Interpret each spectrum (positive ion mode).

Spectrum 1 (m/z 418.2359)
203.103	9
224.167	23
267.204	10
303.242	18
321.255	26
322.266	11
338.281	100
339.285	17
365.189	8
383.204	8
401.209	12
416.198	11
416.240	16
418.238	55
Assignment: Mass differences fit NH3 to 401.209, SO3 to 338.281. Tentative formulas, best first: C19H36N3O5S+ (score 0.45, explains 69%). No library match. It comes off at 2.0 min.

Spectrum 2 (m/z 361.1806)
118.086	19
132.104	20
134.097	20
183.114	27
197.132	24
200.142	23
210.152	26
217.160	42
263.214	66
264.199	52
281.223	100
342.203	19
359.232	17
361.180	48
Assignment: Mass differences fit SO3 to 281.223. Low-mass fragments fit 134.097 C9H12N+, 118.086 C5H12NO2+. Formula: undetermined. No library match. It comes off at 2.3 min.

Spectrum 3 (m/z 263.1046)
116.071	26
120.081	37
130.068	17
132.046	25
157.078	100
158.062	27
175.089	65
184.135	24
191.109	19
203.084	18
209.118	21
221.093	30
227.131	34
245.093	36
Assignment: Best ion formula, uncertain: C13H15N2O4+. This scan alone may not settle the call. Some main peaks are unassigned, so the spectrum may be mixed. It comes off at 2.3 min.

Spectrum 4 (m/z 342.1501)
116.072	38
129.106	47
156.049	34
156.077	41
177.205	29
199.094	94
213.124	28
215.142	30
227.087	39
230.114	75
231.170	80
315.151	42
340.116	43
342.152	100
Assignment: Low-mass fragments fit 116.072 C5H10NO2+. Formula: undetermined. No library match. It comes off at 1.9 min.

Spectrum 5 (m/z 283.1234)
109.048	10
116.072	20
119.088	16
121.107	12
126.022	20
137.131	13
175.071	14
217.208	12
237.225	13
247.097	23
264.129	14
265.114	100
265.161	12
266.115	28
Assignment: Mass differences fit H2O to 265.114. Low-mass fragments fit 116.072 C5H10NO2+. Formula: undetermined. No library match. It comes off at 2.3 min.

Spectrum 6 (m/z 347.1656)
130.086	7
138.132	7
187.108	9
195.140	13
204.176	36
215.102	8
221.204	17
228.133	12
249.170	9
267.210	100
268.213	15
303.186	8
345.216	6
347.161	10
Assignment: Mass differences fit SO3 to 267.210. Formula: undetermined. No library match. It comes off at 2.3 min.

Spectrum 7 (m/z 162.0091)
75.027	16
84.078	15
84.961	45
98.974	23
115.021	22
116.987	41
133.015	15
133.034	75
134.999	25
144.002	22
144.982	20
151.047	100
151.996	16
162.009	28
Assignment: Mass differences fit NH3 to 144.982, HCN to 134.999, CH3NO to 116.987. Formula: undetermined. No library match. It comes off at 0.4 min.

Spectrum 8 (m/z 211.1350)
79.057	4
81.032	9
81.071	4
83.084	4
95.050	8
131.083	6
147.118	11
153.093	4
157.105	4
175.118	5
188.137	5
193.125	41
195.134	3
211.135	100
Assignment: Best ion formula, uncertain: C12H19O3+. This scan alone may not settle the call. It comes off at 2.2 min.

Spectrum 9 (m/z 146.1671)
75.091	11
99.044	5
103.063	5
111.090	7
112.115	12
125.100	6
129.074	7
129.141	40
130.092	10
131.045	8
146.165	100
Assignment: Mass differences fit NH3 to 129.141. Formula: undetermined. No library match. It comes off at 2.2 min.

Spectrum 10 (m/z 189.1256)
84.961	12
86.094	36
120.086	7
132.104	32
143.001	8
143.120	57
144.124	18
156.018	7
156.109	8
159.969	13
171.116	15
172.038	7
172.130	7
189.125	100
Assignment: Mass differences fit H2O to 171.116, CH2O2 to 143.120. Formula: undetermined. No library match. It comes off at 1.1 min.

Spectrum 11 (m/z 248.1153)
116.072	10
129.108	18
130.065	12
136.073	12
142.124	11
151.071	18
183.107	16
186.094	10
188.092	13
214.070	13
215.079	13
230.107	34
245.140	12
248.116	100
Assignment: Mass differences fit C5H8O4 to 116.072. Formula: undetermined. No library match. It comes off at 1.9 min.

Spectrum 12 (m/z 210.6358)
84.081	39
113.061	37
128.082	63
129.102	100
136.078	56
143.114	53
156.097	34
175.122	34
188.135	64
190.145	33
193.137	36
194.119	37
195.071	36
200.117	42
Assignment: Formula: undetermined. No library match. It comes off at 2.1 min.

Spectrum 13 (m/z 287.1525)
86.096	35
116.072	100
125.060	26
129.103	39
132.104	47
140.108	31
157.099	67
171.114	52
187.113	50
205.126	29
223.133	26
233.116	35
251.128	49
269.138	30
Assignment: Low-mass fragments fit 116.072 C5H10NO2+, 86.096 C5H12N+. Formula: undetermined. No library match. It comes off at 2.3 min.

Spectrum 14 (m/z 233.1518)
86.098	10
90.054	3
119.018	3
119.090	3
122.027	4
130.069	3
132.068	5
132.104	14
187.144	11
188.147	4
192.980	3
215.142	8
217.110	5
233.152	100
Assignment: Composition C10H21N2O4+; not identified further. This scan alone may not settle the call. It comes off at 1.6 min.

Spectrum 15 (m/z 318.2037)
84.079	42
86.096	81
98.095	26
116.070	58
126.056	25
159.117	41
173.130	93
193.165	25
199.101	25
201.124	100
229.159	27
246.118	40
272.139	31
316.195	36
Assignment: Low-mass fragments fit 159.117 C12H15+, 126.056 C6H8NO2+, 116.070 C5H10NO2+, 98.095 C6H12N+, 86.096 C5H12N+, 84.079 C5H10N+. Formula: undetermined. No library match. It comes off at 2.4 min.

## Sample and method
Sample origin: Mus musculus
MS platform: maXis
Preparation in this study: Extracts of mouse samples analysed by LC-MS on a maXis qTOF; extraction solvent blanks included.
Run details: genotype: Cd8a knockout; model: MUP-uPA
Title: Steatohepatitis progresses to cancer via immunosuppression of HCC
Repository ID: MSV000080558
